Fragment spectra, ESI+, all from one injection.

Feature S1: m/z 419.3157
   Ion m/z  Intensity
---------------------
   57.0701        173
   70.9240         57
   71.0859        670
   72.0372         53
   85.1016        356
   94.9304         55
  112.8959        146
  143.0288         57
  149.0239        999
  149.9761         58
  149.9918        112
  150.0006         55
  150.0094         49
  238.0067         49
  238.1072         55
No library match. Ranked ion formulas (unconfirmed): C26H43O4+ (50% of fragment height). Under C26H43O4+: fragment formulas: 149.0239 C8H5O3+, 85.1016 C6H13+, 71.0859 C5H11+, 57.0701 C4H9+. Retention 17.4 min. CE 35.

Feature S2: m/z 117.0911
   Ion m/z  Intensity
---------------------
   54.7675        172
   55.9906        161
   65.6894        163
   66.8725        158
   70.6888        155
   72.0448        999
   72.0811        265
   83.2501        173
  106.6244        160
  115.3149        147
Tentative composition C6H13O2+. Much of the strong signal is not assigned to this ion. Retention 17.4 min. CE 35.

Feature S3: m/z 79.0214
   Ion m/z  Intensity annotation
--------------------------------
   52.7026         71
   57.1862         81
   61.0109        158   C2H5S+
   63.9982        999
   70.0651         77
   77.0351         76
   79.0216        848 precursor
[M+H]+ of C2H6OS; probably Dimethyl sulfoxide, C[S+](C)[O-] or a near isomer. (p = 0.84). Retention 17.4 min. CE 35.
Structure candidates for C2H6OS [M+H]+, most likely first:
  Dimethyl sulfoxide, C[S+](C)[O-] (39%)
  2-Mercaptoethanol, OCCS (10%)
  1-sulfanylethanol, CC(O)S (4%)
  not listed (47%)

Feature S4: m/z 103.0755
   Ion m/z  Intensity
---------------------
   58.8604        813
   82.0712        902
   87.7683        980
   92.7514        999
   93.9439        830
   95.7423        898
Ion formula C5H11O2+; adduct and structure open. This scan alone may not settle the call. Much of the strong signal is not assigned to this ion. Retention 17.5 min. CE 35.

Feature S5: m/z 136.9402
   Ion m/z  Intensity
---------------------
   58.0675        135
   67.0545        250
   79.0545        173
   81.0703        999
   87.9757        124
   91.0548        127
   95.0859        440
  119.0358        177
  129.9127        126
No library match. No formula scored well. The spectrum may be mixed. Retention 17.5 min. CE 35.

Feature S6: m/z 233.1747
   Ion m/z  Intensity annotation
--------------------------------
   53.8710         71
   57.0338        999   C3H5O+
   57.7215         85
   59.0495        399   C3H7O+
   61.6876         77
  106.6422         76
  138.9678         83
  145.6913         95
  173.5360        157
Ion formula C12H25O4+; adduct and structure open. (p = 0.97). Retention 17.5 min. CE 35.
Structure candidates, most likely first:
  Tetrapropylene glycol, CC(O)COC(C)COC(C)COC(C)CO as [M+H-H2O]+ (5%)
  3-[3-(3-prop-2-enoxypropoxy)propoxy]propan-1-ol, C=CCOCCCOCCCOCCCO as [M+H]+ (5%)
  CC=COC(C)COCC(C)OCC(C)O as [M+H]+ (in silico) (3%)
  not listed (87%)

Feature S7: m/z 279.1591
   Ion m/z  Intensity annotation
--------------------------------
   57.0702        172    C4H9+
   59.0495        211   C3H7O+
   71.0860         81   C5H11+
   85.1015         67   C6H13+
  103.0758        149 C5H11O2+
  121.0289         45  C7H5O2+
  149.0238        999  C8H5O3+
  219.0577         79
Likely formula C16H22O4 ([M+H]+, ion C16H23O4+). Likely class: Benzene and substituted derivatives. (p = 0.82). Retention 17.5 min. CE 35.
Structure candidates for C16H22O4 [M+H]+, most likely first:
  Dibutyl phthalate, CCCCOC(=O)c1ccccc1C(=O)OCCCC (30%)
  Octyl hydrogen phthalate, CCCCCCCCOC(=O)c1ccccc1C(=O)O (10%)
  Diisobutyl phthalate, CC(C)COC(=O)c1ccccc1C(=O)OCC(C)C (8%)
  not listed (52%)

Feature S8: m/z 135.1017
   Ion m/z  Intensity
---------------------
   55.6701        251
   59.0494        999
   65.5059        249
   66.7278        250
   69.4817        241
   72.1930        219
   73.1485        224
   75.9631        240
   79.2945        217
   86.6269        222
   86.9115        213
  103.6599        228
Likely formula C6H14O3 ([M+H]+, ion C6H15O3+). Much of the strong signal is not assigned to this ion. Retention 17.5 min. CE 35.

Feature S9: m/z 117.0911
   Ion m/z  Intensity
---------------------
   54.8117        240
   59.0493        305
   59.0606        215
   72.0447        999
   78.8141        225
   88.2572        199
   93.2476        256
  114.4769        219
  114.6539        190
Likely formula C6H12O2 ([M+H]+, ion C6H13O2+). Much of the strong signal is not assigned to this ion. Retention 17.5 min. CE 35.

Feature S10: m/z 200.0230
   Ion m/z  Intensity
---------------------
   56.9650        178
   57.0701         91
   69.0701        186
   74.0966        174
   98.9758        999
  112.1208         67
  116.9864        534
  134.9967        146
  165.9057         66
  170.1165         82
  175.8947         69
Likely inorganic or metal-containing ion. (p = 0.80). Retention 17.5 min. CE 35.

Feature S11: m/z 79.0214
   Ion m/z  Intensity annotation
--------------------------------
   53.1174         70
   60.4048         79
   61.0109        177   C2H5S+
   63.0508         69
   63.9981        999
   67.2018         70
   68.9541         79
   72.5823         78
   79.0217        614 precursor
[M+H]+ of C2H6OS; best candidate, uncertain: Dimethyl sulfoxide, C[S+](C)[O-]. (p = 0.51). Retention 17.5 min. CE 35.
Structure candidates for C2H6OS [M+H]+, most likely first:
  Dimethyl sulfoxide, C[S+](C)[O-] (51%)
  2-Mercaptoethanol, OCCS (14%)
  not listed (35%)

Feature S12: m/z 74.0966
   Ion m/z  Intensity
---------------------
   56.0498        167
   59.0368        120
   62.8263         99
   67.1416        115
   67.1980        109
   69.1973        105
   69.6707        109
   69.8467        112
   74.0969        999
Ion formula C4H12N+; adduct and structure open. This scan alone may not settle the call. Retention 17.5 min. CE 35.

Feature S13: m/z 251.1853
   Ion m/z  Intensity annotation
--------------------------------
   57.0338        123   C3H5O+
   58.0746         50
   59.0495        999   C3H7O+
   60.9744         49
   71.9831         56
   84.9691         62
   92.1161         59
  112.8962         97
  117.0914         80 C6H13O2+
  176.8756         97
  230.9637         62
[M+H]+ of C12H26O5; best candidate, uncertain: Tetrapropylene glycol, CC(O)COC(C)COC(C)COC(C)CO. This scan alone may not settle the call. (p = 0.51). Retention 17.5 min. CE 35.
Structure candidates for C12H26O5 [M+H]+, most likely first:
  Tetrapropylene glycol, CC(O)COC(C)COC(C)COC(C)CO (51%)
  CC(O)COC(C)COCC(C)OCC(C)O (7%)
  CCC(O)OC(C)COCC(C)OC(O)CC (4%)
  not listed (38%)

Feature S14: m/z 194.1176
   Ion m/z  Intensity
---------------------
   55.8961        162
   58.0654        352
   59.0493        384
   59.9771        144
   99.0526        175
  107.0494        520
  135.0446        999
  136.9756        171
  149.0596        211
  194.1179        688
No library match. No formula scored well. Mass differences fit C2H7N to 149.0596, C3H9N to 135.0446. Retention 17.5 min. CE 35.

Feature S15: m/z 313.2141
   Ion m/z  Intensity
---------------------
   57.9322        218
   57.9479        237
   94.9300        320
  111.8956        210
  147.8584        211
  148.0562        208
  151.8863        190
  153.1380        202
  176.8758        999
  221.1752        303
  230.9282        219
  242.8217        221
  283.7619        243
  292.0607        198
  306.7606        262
Ion formula C16H34KO3+; adduct and structure open. This ion alone may not settle the call. Much of the strong signal is not assigned to this ion. Retention 17.6 min. CE 35.

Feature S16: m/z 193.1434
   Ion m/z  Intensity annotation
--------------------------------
   59.0495        999   C3H7O+
Likely formula C9H20O4 ([M+H]+, ion C9H21O4+). (p = 0.74). Retention 17.6 min. CE 35.

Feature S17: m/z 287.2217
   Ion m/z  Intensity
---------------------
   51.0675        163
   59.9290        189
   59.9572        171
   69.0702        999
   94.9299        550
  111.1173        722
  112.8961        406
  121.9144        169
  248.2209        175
Likely 2,2,4-Trimethyl-1,3-pentadienol diisobutyrate, CC(C)C(=O)OCC(C)(C)C(OC(=O)C(C)C)C(C)C (C16H30O4, [M+H]+). Much of the strong signal is not assigned to this ion. Retention 17.6 min. CE 35.

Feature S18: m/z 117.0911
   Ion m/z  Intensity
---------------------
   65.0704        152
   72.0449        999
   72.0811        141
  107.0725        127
Likely formula C6H12O2 ([M+H]+, ion C6H13O2+). Much of the strong signal is not assigned to this ion. Retention 17.6 min. CE 35.

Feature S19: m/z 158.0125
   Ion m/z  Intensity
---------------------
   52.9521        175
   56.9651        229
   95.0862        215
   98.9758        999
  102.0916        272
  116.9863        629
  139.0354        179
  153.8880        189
Likely inorganic or metal-containing ion. (p = 0.80). Retention 17.6 min. CE 35.

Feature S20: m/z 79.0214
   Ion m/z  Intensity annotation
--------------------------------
   53.5785         65
   55.4921         61
   55.5429         69
   61.0109        245   C2H5S+
   62.0186         70
   63.9981        999
   67.1208         78
   79.0216        611 precursor
[M+H]+ of C2H6OS; best candidate, uncertain: Dimethyl sulfoxide, C[S+](C)[O-]. (p = 0.69). Retention 17.6 min. CE 35.
Structure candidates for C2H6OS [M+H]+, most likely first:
  Dimethyl sulfoxide, C[S+](C)[O-] (69%)
  not listed (31%)

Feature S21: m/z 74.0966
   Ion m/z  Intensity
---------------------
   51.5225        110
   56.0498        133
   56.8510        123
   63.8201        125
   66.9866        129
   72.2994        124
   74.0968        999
Ion formula C4H12N+; adduct and structure open. This scan alone may not settle the call. Retention 17.6 min. CE 35.

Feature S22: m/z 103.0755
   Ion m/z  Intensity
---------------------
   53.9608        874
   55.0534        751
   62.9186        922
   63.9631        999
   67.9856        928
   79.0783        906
Likely formula C5H10O2 ([M+H]+, ion C5H11O2+). Much of the strong signal is not assigned to this ion. Retention 17.6 min. CE 35.

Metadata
Source: Vibrio cholerae
Mass spectrometer: Thermo Fusion Orbitrap
Sample: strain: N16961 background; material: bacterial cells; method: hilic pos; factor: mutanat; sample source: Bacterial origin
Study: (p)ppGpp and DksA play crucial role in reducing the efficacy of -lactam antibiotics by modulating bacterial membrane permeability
